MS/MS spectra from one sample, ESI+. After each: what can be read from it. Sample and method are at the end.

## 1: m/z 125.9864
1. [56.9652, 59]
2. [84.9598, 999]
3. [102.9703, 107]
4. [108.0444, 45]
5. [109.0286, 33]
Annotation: Likely calcium adduct ion: CaC3H4NO2+. Retention time: 0.6 min.

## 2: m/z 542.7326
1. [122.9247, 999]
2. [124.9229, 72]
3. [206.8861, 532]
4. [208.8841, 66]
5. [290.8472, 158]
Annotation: Reads as inorganic or metal-containing ion. A better scan would help confirm this. Retention time: 0.6 min.

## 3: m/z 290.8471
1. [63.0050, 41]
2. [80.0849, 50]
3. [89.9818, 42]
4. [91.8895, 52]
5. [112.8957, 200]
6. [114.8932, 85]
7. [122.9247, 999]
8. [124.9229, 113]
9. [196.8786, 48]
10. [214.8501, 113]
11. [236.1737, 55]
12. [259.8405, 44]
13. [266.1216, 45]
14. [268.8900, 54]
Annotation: Reads as inorganic or metal-containing ion. Retention time: 0.6 min.

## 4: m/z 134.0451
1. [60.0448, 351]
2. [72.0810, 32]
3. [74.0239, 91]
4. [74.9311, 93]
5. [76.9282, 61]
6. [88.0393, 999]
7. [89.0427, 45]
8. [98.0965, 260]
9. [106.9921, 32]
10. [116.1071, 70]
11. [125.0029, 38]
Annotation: Peaks explained: 88.0393 C3H6NO2+, 74.0239 C2H4NO2+, 60.0448 C2H6NO+. Tentatively Iminodiacetic acid, O=C(O)CNCC(=O)O (C4H7NO4, [M+H]+). Likely class: Carboxylic acids and derivatives. Retention time: 0.7 min.
Structure candidates for C4H7NO4 [M+H]+, most likely first: Iminodiacetic acid, O=C(O)CNCC(=O)O, p=0.69 | Aspartic acid, NC(CC(=O)O)C(=O)O, p=0.07 | not listed, p=0.24

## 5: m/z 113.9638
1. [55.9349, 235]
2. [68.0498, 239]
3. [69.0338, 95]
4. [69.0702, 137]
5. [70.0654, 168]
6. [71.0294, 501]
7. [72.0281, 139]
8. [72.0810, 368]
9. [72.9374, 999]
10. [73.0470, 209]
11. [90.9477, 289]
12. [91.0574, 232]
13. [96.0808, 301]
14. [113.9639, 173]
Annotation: Likely iron adduct ion: FeC2H4NO+. Retention time: 0.7 min.

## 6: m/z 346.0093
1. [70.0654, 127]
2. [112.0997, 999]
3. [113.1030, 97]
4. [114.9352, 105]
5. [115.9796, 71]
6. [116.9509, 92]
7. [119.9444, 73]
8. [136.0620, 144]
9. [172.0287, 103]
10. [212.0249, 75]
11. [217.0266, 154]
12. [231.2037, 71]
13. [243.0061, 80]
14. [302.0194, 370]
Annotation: Neutral losses: CO2 to 302.0194. Low-mass fragments fit 70.0654 C4H8N+. Retention time: 0.7 min.

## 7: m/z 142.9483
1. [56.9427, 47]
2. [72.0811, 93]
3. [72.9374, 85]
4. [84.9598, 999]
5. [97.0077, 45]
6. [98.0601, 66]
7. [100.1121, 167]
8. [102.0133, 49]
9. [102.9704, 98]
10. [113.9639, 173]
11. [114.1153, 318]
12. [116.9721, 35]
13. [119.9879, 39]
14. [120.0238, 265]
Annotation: Unassigned. Retention time: 0.7 min.

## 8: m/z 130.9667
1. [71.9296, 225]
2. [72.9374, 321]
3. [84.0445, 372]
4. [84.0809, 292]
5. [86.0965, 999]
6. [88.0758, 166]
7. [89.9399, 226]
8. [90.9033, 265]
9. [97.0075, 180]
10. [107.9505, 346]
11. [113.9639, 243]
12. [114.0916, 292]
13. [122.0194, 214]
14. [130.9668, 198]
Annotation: Likely iron adduct ion: FeC2H5NO2+. Retention time: 0.7 min.

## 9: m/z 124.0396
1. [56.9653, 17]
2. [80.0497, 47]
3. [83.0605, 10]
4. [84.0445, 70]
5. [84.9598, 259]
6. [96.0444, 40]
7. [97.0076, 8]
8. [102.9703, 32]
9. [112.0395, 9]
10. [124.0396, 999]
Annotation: The ion is C6H6NO2+. A better scan would help confirm this. Retention time: 0.7 min.

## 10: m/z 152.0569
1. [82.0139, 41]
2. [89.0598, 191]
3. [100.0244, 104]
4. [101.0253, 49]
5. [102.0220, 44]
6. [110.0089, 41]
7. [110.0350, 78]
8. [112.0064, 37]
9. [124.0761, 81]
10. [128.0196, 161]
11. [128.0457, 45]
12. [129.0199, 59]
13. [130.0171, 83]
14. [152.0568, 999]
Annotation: The ion is C5H6N5O+. Retention time: 0.7 min.

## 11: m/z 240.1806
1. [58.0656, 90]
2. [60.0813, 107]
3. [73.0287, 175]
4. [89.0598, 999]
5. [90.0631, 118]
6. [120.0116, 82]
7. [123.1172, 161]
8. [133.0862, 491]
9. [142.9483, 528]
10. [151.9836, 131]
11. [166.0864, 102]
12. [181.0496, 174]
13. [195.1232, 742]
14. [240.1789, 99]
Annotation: [M+NH4]+ of C10H22O5, probably 3,6,9,12-Tetraoxatetradecan-1-ol, CCOCCOCCOCCOCCO. Likely class: Organooxygen compounds. Retention time: 0.7 min.
Structure candidates for C10H22O5 [M+NH4]+, most likely first: 3,6,9,12-Tetraoxatetradecan-1-ol, CCOCCOCCOCCOCCO, p=0.72 | not listed, p=0.28

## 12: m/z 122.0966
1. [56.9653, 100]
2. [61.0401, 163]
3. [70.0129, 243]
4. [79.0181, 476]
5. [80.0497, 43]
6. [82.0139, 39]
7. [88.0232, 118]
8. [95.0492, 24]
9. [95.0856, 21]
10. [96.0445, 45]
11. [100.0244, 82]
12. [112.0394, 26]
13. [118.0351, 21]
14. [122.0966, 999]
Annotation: Best ion formula, uncertain: C8H12N+. A better scan would help confirm this. Some main peaks are unassigned, so the spectrum may be mixed. Retention time: 0.7 min.

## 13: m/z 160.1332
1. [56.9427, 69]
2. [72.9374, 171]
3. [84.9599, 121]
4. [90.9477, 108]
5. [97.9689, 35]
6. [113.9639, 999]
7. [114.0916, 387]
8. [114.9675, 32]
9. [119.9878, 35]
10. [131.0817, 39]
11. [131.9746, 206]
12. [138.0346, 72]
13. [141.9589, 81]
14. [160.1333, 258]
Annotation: Best ion formula, uncertain: C8H18NO2+. Some main peaks are unassigned, so the spectrum may be mixed. Retention time: 0.7 min.

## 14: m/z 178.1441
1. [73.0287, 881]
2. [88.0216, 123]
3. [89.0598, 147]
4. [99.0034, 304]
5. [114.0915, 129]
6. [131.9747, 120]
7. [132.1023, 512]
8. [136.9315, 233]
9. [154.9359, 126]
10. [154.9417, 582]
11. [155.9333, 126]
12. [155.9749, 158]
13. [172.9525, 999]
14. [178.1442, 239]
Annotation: Fragments: 132.1023 C6H14NO2+, 73.0287 C3H5O2+. Best ion formula, uncertain: C8H20NO3+. Some main peaks are unassigned, so the spectrum may be mixed. Retention time: 0.8 min.

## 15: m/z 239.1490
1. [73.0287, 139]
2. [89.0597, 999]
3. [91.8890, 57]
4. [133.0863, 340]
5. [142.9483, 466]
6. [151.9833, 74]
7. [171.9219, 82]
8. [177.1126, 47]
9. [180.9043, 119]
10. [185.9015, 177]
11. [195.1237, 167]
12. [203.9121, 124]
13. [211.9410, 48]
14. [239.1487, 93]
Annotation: Fragments: 195.1237 C8H19O5+, 133.0863 C6H13O3+, 89.0597 C4H9O2+. [M+H]+ of C10H22O6, probably pentaethylene glycol, OCCOCCOCCOCCOCCO. Likely class: Organooxygen compounds. Retention time: 0.8 min.
Structure candidates for C10H22O6 [M+H]+, most likely first: pentaethylene glycol, OCCOCCOCCOCCOCCO, p=0.76 | not listed, p=0.24

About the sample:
MS platform: Q Exactive
Study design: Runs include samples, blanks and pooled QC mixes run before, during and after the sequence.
Dataset: Laboratory UC Berkeley Metabolomics
Repository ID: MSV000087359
